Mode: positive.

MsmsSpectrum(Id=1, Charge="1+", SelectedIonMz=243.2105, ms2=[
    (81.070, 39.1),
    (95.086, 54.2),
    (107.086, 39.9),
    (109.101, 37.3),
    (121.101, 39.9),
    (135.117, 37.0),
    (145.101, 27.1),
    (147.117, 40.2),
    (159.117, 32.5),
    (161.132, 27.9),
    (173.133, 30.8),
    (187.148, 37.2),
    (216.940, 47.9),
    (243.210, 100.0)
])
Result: Losses from the precursor: C4H8 to 187.148. Low-mass fragments fit 107.086 C8H11+, 95.086 C7H11+, 81.070 C6H9+. It comes off at 899 s.

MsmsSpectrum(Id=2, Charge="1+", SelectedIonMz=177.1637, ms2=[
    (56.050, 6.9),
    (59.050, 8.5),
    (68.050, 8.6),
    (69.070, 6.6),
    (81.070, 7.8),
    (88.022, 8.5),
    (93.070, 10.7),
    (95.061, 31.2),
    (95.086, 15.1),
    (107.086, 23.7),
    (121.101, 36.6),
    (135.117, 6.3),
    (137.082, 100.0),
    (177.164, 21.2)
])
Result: Best ion formula, uncertain: C13H21+. Some main peaks are unassigned, so the spectrum may be mixed. It comes off at 878 s.

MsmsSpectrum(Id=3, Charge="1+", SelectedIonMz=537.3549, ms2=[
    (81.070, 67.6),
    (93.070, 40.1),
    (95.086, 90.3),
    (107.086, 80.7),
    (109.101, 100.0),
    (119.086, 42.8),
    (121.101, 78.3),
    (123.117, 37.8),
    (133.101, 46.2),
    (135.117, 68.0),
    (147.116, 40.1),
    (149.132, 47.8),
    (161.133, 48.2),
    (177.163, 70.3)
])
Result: Best ion formula, uncertain: C32H50NaO5+. This ion alone may not settle the call. It comes off at 924 s.

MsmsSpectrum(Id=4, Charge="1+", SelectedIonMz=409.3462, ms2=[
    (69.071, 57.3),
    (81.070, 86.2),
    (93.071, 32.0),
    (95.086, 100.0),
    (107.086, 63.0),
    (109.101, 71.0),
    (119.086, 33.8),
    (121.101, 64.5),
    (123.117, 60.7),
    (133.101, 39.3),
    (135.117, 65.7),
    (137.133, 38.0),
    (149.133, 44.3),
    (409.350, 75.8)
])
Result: Low-mass fragments fit 109.101 C8H13+, 95.086 C7H11+, 81.070 C6H9+. Ranked ion formulas (unconfirmed): C29H45O+ (score 0.86, explains 83%). It comes off at 920 s.

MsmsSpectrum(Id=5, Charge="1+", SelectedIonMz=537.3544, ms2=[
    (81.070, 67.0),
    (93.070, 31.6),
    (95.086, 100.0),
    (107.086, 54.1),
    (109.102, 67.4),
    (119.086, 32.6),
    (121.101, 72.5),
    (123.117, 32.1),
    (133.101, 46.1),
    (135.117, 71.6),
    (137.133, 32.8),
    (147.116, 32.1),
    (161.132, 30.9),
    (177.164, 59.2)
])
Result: Best ion formula, uncertain: C32H50NaO5+. This ion alone may not settle the call. It comes off at 885 s.

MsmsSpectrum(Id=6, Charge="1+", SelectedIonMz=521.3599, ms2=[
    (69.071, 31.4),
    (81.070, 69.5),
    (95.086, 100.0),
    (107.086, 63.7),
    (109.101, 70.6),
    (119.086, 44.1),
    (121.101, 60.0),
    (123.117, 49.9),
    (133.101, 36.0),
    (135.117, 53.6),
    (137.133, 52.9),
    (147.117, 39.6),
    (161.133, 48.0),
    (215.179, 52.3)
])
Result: Low-mass fragments fit 109.101 C8H13+, 107.086 C8H11+, 95.086 C7H11+. It comes off at 918 s.

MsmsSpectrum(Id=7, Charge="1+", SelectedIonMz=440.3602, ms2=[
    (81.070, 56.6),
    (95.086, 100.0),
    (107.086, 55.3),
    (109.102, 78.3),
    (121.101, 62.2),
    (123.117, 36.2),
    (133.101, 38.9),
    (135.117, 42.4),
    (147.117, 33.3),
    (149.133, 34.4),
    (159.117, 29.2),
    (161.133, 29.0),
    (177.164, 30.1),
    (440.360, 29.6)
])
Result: Low-mass fragments fit 109.102 C8H13+, 107.086 C8H11+, 95.086 C7H11+. It comes off at 920 s.

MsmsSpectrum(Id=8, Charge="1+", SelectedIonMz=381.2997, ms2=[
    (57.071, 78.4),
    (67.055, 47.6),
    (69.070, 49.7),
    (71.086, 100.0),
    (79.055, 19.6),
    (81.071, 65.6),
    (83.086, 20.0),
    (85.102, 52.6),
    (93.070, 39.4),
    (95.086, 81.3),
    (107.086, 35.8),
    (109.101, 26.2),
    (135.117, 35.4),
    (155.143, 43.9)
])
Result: Best ion formula, uncertain: C23H41O4+. It comes off at 929 s.

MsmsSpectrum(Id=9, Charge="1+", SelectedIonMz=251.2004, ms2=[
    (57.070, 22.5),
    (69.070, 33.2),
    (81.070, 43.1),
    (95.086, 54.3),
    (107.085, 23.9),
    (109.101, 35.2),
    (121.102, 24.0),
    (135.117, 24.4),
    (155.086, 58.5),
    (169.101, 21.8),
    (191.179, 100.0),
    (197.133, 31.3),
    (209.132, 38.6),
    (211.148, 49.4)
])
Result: Losses from the precursor: C2H4O2 to 191.179. C16H27O2+; most likely C16H26O2 as [M+H]+. No structure assigned. It comes off at 955 s.
Structure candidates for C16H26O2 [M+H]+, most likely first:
- Sclareolide, CC1(C)CCCC2(C)C1CCC1(C)OC(=O)CC12: 0.13
- CC1CCC2C(C)(C)CCCC23OC(=O)CC13C: 0.07
- CC1CCC2C(C)(C)CCCC23CC(=O)OC13C: 0.05
- CC1CC2C(C)(C)CCCC2(C)C2CC(=O)OC12: 0.04
- other: 0.71

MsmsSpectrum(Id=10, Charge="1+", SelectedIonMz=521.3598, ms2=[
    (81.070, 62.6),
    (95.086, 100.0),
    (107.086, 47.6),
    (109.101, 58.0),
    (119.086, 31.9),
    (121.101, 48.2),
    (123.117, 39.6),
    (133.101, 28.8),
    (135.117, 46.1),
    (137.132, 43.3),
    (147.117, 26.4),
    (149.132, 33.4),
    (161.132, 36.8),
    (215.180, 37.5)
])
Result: Low-mass fragments fit 109.101 C8H13+, 95.086 C7H11+, 81.070 C6H9+. Ranked ion formulas (unconfirmed): C27H54O7P+ (score 0.56, explains 92%). The first would be C27H53O7P as [M+H]+. It comes off at 872 s.

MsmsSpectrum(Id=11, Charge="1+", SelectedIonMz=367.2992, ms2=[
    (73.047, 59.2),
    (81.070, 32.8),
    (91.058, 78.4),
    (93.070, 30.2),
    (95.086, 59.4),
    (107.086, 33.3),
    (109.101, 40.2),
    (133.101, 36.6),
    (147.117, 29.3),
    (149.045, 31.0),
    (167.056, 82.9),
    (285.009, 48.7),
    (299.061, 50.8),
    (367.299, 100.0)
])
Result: Best ion formula, uncertain: C26H39O+. This spectrum alone may not be enough to confirm it. It comes off at 892 s.

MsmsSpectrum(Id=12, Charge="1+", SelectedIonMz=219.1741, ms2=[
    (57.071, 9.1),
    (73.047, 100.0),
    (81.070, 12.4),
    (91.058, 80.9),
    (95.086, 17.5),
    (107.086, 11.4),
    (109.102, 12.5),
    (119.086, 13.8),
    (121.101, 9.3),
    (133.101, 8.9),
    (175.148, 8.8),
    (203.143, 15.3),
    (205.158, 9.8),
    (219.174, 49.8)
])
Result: Composition C15H23O+; not identified further. Some main peaks are unassigned, so the spectrum may be mixed. It comes off at 900 s.

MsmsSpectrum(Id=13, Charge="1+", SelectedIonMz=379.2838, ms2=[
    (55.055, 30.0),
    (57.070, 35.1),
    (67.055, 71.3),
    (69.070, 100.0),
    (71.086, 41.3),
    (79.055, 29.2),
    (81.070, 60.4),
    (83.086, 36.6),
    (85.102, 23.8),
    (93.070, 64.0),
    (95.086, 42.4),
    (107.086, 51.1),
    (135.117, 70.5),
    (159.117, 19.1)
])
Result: Best ion formula, uncertain: C23H39O4+. It comes off at 887 s.

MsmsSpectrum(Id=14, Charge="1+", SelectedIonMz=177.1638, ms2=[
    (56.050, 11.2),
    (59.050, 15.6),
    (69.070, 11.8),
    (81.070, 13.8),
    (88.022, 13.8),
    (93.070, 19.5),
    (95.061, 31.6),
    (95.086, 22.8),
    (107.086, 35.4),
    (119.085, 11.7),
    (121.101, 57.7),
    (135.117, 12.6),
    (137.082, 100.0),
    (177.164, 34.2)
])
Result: Best ion formula, uncertain: C13H21+. It comes off at 920 s.

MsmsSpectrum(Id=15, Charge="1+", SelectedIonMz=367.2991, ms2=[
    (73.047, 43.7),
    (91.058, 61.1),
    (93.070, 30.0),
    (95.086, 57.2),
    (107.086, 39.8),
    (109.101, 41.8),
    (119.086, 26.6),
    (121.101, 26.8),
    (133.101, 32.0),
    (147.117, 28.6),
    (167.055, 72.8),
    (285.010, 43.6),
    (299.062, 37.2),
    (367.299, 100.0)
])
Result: Best ion formula, uncertain: C26H39O+. This spectrum alone may not be enough to confirm it. It comes off at 944 s.

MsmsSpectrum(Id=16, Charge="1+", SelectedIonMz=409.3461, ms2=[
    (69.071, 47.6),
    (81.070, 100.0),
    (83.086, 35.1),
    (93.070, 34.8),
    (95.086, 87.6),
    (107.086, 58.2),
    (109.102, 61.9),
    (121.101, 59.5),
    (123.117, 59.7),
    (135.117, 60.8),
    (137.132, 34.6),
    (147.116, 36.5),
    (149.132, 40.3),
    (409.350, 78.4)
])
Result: Ranked ion formulas (unconfirmed): C29H45O+ (score 0.86, explains 82%). If C29H45O+: fragment formulas: 109.102 C8H13+, 107.086 C8H11+, 95.086 C7H11+, 83.086 C6H11+, 81.070 C6H9+, 69.071 C5H9+. It comes off at 888 s.

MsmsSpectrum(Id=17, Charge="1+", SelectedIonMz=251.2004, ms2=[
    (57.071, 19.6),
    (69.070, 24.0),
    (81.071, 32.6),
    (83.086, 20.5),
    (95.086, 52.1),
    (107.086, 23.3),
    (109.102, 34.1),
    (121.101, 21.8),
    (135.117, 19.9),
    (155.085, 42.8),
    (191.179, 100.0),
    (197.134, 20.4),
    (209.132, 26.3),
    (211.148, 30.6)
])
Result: Losses from the precursor: C2H4O2 to 191.179. C16H27O2+; most likely C16H26O2 as [M+H]+. No structure assigned. It comes off at 872 s.
Structure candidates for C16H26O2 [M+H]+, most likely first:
- Sclareolide, CC1(C)CCCC2(C)C1CCC1(C)OC(=O)CC12: 0.13
- CC1CCC2C(C)(C)CCCC23OC(=O)CC13C: 0.07
- CC1CCC2C(C)(C)CCCC23CC(=O)OC13C: 0.05
- CC1CC2C(C)(C)CCCC2(C)C2CC(=O)OC12: 0.04
- other: 0.71

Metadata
Source given for the study: environmental samples
Acquired on: Q Exactive HF
Preparation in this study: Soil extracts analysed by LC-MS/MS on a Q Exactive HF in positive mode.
Material: forest soil
Method: positive mode LC-MS/MS, Q Exactive HF
Setting: forest
Study: Tuebingen Forest Soil Meta-Metabolome
